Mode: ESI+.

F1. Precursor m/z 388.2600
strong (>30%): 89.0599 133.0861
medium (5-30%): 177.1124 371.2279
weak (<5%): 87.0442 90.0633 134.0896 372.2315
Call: Low-mass fragments fit 89.0599 C4H9O2+. Often a marker: 89.0599 (polyethylene glycol unit); isomers are possible. Ranked ion formulas (unconfirmed): C20H39NO4P+ 0.20. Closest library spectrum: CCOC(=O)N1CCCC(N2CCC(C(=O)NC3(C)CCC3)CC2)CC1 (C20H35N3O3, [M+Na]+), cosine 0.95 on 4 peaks; too weak to name it. Observed at 385 s.

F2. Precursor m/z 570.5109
strong (>30%): 81.0702 [C6H9+] 169.1223 [C10H17O2+] 183.1383 [C11H19O2+] 279.2317 [C18H31O2+]
medium (5-30%): 57.0705 [C4H9+] 67.0548 [C5H7+] 69.0703 [C5H9+] 71.0862 [C5H11+] 89.0598 95.0856 [C7H11+] 109.1014 [C8H13+] 123.1171 [C9H15+] 127.1119 [C8H15O+] 133.0862 135.1168 [C10H15+] 141.1278 [C9H17O+] 153.1279 [C10H17O+] 243.2103 [C18H27+] 251.2378 [C17H31O+] 280.2352 297.2409 [C18H33O3+]
weak (<5%): 73.0289 [C3H5O2+] 79.0547 107.0858 [C8H11+] 184.1421 261.2216 411.3594 507.0523
Call: C34H68NO5+; most likely C34H64O5 as [M+NH4]+. No structure assigned. Observed at 387 s.

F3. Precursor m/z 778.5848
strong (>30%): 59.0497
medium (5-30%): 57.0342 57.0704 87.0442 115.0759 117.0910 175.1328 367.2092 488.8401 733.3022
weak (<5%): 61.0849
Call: Low-mass fragments fit 87.0442 C4H7O2+, 59.0497 C3H7O+, 57.0704 C4H9+, 57.0342 C3H5O+. Observed at 392 s.

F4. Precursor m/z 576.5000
strong (>30%): 227.2010 [C14H27O2+]
medium (5-30%): 87.0443 [C4H7O2+] 89.0598 228.2044 576.4980 [precursor]
weak (<5%): 57.0705 59.0498 71.0454 85.1019 110.0688 123.0226 133.0865 134.8252 137.0089 204.0554 255.2328 [C16H31O2+] 509.5049
Call: Probably Cer 34:1;O3, C34H67NO4, as [M+Na]+. This ion alone may not settle the call. Observed at 401 s.

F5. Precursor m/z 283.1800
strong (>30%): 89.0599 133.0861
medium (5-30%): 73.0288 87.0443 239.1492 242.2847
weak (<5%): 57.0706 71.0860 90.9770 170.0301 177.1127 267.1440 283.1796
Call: Low-mass fragments fit 89.0599 C4H9O2+, 73.0288 C3H5O2+. Often a marker: 89.0599 (polyethylene glycol unit); isomers are possible. Ranked ion formulas (unconfirmed): C10H27N4O3S+ 0.22. Observed at 401 s.

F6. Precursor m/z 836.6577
strong (>30%): 59.0497 [C3H7O+] 836.6606 [precursor]
medium (5-30%): 57.0340 [C3H5O+] 87.0443 [C4H7O2+] 99.0806 [C6H11O+] 115.0754 [C6H11O2+] 117.0912 [C6H13O2+] 175.1333 [C9H19O3+] 233.1742 [C12H25O4+] 484.3231 [C24H47NNaO7+]
weak (<5%): 95.0856 101.0964 157.1226 203.0529 527.8339 741.4903
Call: Probably HexCer 41:1;O3, C47H91NO9, as [M+Na]+. This ion alone may not settle the call. Observed at 403 s.

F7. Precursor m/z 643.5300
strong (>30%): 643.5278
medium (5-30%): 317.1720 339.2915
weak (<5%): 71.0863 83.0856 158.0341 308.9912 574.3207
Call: Ion formula probably C41H71O5+. Observed at 405 s.

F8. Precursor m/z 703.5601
strong (>30%): 335.2190 [C18H32NaO4+] 703.5529
medium (5-30%): 59.0497 [C3H7O+] 184.0737 336.2214
weak (<5%): 127.9964 161.1349 189.0866 465.7750 580.8815 626.2258
Call: C45H76NaO4+; most likely C45H76O4 as [M+Na]+. No structure assigned. Likely class: Steroids and steroid derivatives. A better scan would help confirm this. Observed at 406 s.

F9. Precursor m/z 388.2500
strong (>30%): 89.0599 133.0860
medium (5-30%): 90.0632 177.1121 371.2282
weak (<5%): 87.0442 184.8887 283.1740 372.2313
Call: Low-mass fragments fit 89.0599 C4H9O2+. Often a marker: 89.0599 (polyethylene glycol unit); isomers are possible. Ranked ion formulas (unconfirmed): C20H38NO4S+ 0.47. Observed at 408 s.

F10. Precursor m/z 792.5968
strong (>30%): 792.5967 [precursor]
medium (5-30%): 59.0497 [C3H7O+] 383.2048 482.3092
weak (<5%): 57.0340 [C3H5O+] 62.0059 81.0702 [C6H9+] 87.0444 [C4H7O2+] 87.9339 95.0857 [C7H11+] 115.0754 [C6H11O2+] 117.0911 [C6H13O2+] 185.0418 [C6H10NaO5+] 227.7691 231.8771 266.0753 [C11H15NaO6+•] 311.2929 [C20H39O2+] 376.3184 [C22H43NNaO2+] 385.2239 [C20H33O7+] 775.6176
Call: C44H83NNaO9+; most likely C44H83NO9 as [M+Na]+. No structure assigned. A better scan would help confirm this. Observed at 408 s.

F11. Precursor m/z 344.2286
strong (>30%): 89.0599 [C4H9O2+ (piece *CCOCCO)] 133.0861 163.0756 [C10H11O2+ (loss of C4H23NO6)]
medium (5-30%): 105.0337 [C7H5O+] 107.9669 177.1126 [C8H17O4+ (piece *CCOCCOCCOCCO)] 327.2015 [C14H31O8+ (loss of NH3)] 328.2037
weak (<5%): 87.0443 90.0630 134.0894 164.0792 283.1745
Call: [M+NH4]+ of C14H30O8, probably heptaethylene glycol, OCCOCCOCCOCCOCCOCCOCCO. Likely class: Organooxygen compounds. Observed at 409 s.
Possible structures for C14H30O8 [M+NH4]+ (probability): heptaethylene glycol, OCCOCCOCCOCCOCCOCCOCCO: 88% | not listed: 12%

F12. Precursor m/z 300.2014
strong (>30%): 89.0599 [C4H9O2+ (piece *CCOCCO)] 133.0861 283.1749 [C12H27O7+ (loss of NH3)]
medium (5-30%): 87.9771 90.9768 104.0084 147.0143 162.9979 177.1125 233.0262 284.1791
weak (<5%): 87.0443 90.0632 134.0891 184.8895 195.1227 [C8H19O5+ (piece *OCCOCCOCCOCCO)]
Call: [M+NH4]+ of C12H26O7, probably Hexaethylene glycol, OCCOCCOCCOCCOCCOCCO. Likely class: Organooxygen compounds. Observed at 410 s.
Possible structures for C12H26O7 [M+NH4]+ (probability): Hexaethylene glycol, OCCOCCOCCOCCOCCOCCO: 71% | not listed: 29%

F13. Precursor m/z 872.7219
strong (>30%): 60.0449 [C2H6NO+] 95.0854 [C7H11+] 262.2528 [C18H32N+] 280.2628 [C18H34NO+] 692.6600 [C44H86NO4+ (loss of C6H12O6)]
medium (5-30%): 55.0549 [C4H7+] 57.0705 [C4H9+] 67.0547 [C5H7+] 69.0703 [C5H9+] 71.0859 [C5H11+] 79.0543 [C6H7+] 81.0701 [C6H9+] 83.0858 [C6H11+] 90.9764 93.0700 [C7H9+] 97.1014 [C7H13+] 109.1013 [C8H13+] 121.1012 [C9H13+] 133.1009 135.1170 [C10H15+] 147.1175 [C11H15+] 158.9644 281.2670 298.2737 [C18H36NO2+] 412.4143 [C26H54NO2+] 675.6490 [C48H83O+ (loss of C2H15NO9)] 693.6636 710.6631 [C44H88NO5+ (loss of C6H10O5)]
Call: Probably HexCer 44:1;O4, C50H97NO10, as [M+H]+. Observed at 428 s.

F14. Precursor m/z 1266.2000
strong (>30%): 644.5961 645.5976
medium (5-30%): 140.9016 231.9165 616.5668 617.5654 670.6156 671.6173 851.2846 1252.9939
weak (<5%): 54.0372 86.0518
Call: The ion is C80H158N2NaO6+. This ion alone may not settle the call. Some main peaks are unassigned, so the spectrum may be mixed. Observed at 428 s.

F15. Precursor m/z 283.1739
strong (>30%): 89.0599 [C4H9O2+ (loss of C8H18O5)] 133.0862
medium (5-30%): 57.0705 [C4H9+] 71.0860 [C5H11+] 73.0288 [C3H5O2+] 87.0445 [C4H7O2+ (loss of C8H20O5)] 177.1127 [C8H17O4+ (loss of C4H10O3)] 239.1483 [C10H23O6+ (loss of C2H4O)] 240.2687 242.2847
weak (<5%): 60.0449 64.9778 77.0074 85.1011 90.0631 90.9767 104.1026 131.0711 170.0308 267.1438
Call: [M+H]+ of C12H26O7; probably Hexaethylene glycol, OCCOCCOCCOCCOCCOCCO or a near isomer. Likely class: Organooxygen compounds. Observed at 437 s.
Possible structures for C12H26O7 [M+H]+ (probability): Hexaethylene glycol, OCCOCCOCCOCCOCCOCCO: 44% | not listed: 56%

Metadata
Organism or sample type: Homo sapiens
Mass spectrometer: Q Exactive
Sample: time: day 4; extract: ethanol-water (9:1); material: feces; method: C18 reverse phase, positive ESI, Q Exactive
